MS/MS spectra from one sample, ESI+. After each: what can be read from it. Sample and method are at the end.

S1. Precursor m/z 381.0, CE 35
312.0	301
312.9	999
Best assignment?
Reads as inorganic or metal-containing ion. This scan alone may not settle the call. Confidence 0.78. Retention time: 27.5 min.

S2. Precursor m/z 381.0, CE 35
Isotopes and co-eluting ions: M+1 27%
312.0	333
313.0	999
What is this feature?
Reads as inorganic or metal-containing ion. This scan alone may not settle the call. Confidence 0.78. Retention time: 27.6 min.

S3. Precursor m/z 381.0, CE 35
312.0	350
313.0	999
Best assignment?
Reads as inorganic or metal-containing ion. This scan alone may not settle the call. Confidence 0.78. Retention time: 27.6 min.

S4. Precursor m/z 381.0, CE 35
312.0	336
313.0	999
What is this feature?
Reads as inorganic or metal-containing ion. This scan alone may not settle the call. Confidence 0.78. Retention time: 27.6 min.

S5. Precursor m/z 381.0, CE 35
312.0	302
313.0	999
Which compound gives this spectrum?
Reads as inorganic or metal-containing ion. This scan alone may not settle the call. Confidence 0.78. Retention time: 27.8 min.

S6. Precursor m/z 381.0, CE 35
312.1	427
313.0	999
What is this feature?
Reads as inorganic or metal-containing ion. This scan alone may not settle the call. Confidence 0.78. Retention time: 27.9 min.

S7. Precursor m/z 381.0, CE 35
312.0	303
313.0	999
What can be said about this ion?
Reads as inorganic or metal-containing ion. This scan alone may not settle the call. Confidence 0.78. Retention time: 28.0 min.

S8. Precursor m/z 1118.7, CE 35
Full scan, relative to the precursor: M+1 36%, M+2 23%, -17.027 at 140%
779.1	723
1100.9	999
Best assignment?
Best ion formula, uncertain: C60H96N9O11+. This ion alone may not settle the call. Retention time: 28.0 min.

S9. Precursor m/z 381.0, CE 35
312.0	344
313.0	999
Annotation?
Reads as inorganic or metal-containing ion. This scan alone may not settle the call. Confidence 0.78. Retention time: 28.0 min.

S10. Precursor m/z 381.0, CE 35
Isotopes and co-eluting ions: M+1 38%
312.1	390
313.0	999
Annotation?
Reads as inorganic or metal-containing ion. This scan alone may not settle the call. Confidence 0.78. Retention time: 28.1 min.

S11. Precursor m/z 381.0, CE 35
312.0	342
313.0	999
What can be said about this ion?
Reads as inorganic or metal-containing ion. This scan alone may not settle the call. Confidence 0.78. Retention time: 28.1 min.

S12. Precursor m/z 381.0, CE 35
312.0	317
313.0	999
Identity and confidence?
Reads as inorganic or metal-containing ion. This scan alone may not settle the call. Confidence 0.78. Retention time: 28.2 min.

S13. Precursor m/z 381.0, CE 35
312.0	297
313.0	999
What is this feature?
Reads as inorganic or metal-containing ion. This scan alone may not settle the call. Confidence 0.78. Retention time: 28.2 min.

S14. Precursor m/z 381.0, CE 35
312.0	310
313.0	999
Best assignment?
Reads as inorganic or metal-containing ion. This scan alone may not settle the call. Confidence 0.78. Retention time: 28.3 min.

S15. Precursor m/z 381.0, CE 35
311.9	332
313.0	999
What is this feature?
Reads as inorganic or metal-containing ion. This scan alone may not settle the call. Confidence 0.78. Retention time: 28.4 min.

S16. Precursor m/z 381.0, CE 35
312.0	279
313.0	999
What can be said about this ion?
Reads as inorganic or metal-containing ion. This scan alone may not settle the call. Confidence 0.78. Retention time: 28.4 min.

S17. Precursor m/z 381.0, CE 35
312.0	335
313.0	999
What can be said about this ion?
Reads as inorganic or metal-containing ion. This scan alone may not settle the call. Confidence 0.78. Retention time: 28.5 min.

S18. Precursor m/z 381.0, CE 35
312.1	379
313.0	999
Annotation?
Reads as inorganic or metal-containing ion. This scan alone may not settle the call. Confidence 0.78. Retention time: 28.6 min.

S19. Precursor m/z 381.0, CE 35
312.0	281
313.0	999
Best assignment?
Reads as inorganic or metal-containing ion. This scan alone may not settle the call. Confidence 0.78. Retention time: 28.7 min.

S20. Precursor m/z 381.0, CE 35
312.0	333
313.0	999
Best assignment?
Reads as inorganic or metal-containing ion. This scan alone may not settle the call. Confidence 0.78. Retention time: 28.9 min.

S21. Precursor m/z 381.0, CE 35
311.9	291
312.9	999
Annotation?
Reads as inorganic or metal-containing ion. This scan alone may not settle the call. Confidence 0.78. Retention time: 29.0 min.

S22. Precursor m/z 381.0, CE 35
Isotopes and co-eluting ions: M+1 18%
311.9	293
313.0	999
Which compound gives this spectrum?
Reads as inorganic or metal-containing ion. This scan alone may not settle the call. Confidence 0.78. Retention time: 29.1 min.

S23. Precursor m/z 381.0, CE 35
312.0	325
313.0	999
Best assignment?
Reads as inorganic or metal-containing ion. This scan alone may not settle the call. Confidence 0.78. Retention time: 29.2 min.

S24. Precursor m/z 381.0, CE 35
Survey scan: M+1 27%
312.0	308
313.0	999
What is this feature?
Reads as inorganic or metal-containing ion. This scan alone may not settle the call. Confidence 0.78. Retention time: 29.3 min.

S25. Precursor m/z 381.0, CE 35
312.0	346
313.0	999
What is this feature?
Reads as inorganic or metal-containing ion. This scan alone may not settle the call. Confidence 0.78. Retention time: 29.7 min.

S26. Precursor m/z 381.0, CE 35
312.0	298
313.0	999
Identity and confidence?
Reads as inorganic or metal-containing ion. This scan alone may not settle the call. Confidence 0.78. Retention time: 29.8 min.

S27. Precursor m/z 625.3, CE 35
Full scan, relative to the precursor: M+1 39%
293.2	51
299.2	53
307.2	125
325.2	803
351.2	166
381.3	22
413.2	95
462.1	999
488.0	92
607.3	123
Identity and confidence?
[M+H]+ of C36H36N2O8; a weak lead is Grossamide or its isomer, COc1cc(C2Oc3c(OC)cc(C=CC(=O)NCCc4ccc(O)cc4)cc3C2C(=O)NCCc2ccc(O)cc2)ccc1O or something close to it. This scan alone may not settle the call. Confidence 0.69. Retention time: 29.9 min.
Candidates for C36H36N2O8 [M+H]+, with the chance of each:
Grossamide or its isomer, COc1cc(C2Oc3c(OC)cc(C=CC(=O)NCCc4ccc(O)cc4)cc3C2C(=O)NCCc2ccc(O)cc2)ccc1O, p=27%
Heliotropamide, COc1cc(C=C2C(=O)N(CCc3ccc(O)cc3)C(c3ccc(O)c(OC)c3)C2C(=O)NCCc2ccc(O)cc2)ccc1O, p=4%
COc1ccc(C2Oc3c(O)cc(C=CC(=O)NCCc4ccc(O)cc4)cc3C2C(=O)NCCc2ccc(O)cc2)cc1OC, p=4%
COc1cc(O)cc(C2Oc3c(OC)cc(C=CC(=O)NCCc4ccc(O)cc4)cc3C2C(=O)NCCc2ccc(O)cc2)c1, p=3%
something else, p=62%

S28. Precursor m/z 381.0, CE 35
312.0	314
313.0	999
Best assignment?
Reads as inorganic or metal-containing ion. This scan alone may not settle the call. Confidence 0.78. Retention time: 30.0 min.

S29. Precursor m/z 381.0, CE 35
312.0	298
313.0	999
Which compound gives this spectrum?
Reads as inorganic or metal-containing ion. This scan alone may not settle the call. Confidence 0.78. Retention time: 30.0 min.

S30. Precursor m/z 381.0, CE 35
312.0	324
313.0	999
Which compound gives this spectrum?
Reads as inorganic or metal-containing ion. This scan alone may not settle the call. Confidence 0.78. Retention time: 30.0 min.

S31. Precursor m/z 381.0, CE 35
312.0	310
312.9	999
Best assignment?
Reads as inorganic or metal-containing ion. This scan alone may not settle the call. Confidence 0.78. Retention time: 30.1 min.

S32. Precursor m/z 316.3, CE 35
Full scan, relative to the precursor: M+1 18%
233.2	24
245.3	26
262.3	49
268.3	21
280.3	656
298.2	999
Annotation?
Best ion formula, uncertain: C18H38NO3+. This scan alone may not settle the call. Retention time: 30.4 min.

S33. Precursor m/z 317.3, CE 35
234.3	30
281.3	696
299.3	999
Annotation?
Best ion formula, uncertain: C18H38NO3+. What was isolated is the M+1 isotope of that ion. Confidence 0.65. Retention time: 30.4 min.

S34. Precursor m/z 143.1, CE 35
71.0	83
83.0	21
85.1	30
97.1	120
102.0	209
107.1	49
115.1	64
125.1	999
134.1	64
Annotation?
Best ion formula, uncertain: C7H15N2O+. Retention time: 30.6 min.

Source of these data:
Listed for the study as a whole: Solanum lycopersicum, Solanum peruvianum, Solanum pennellii, Solanum galapagense
Acquired on: LTQ-FT (Thermo Fisher Scientific)
This injection: cultivar: LA0372; organism: Solanum peruvianum; tissue: fruit
Title: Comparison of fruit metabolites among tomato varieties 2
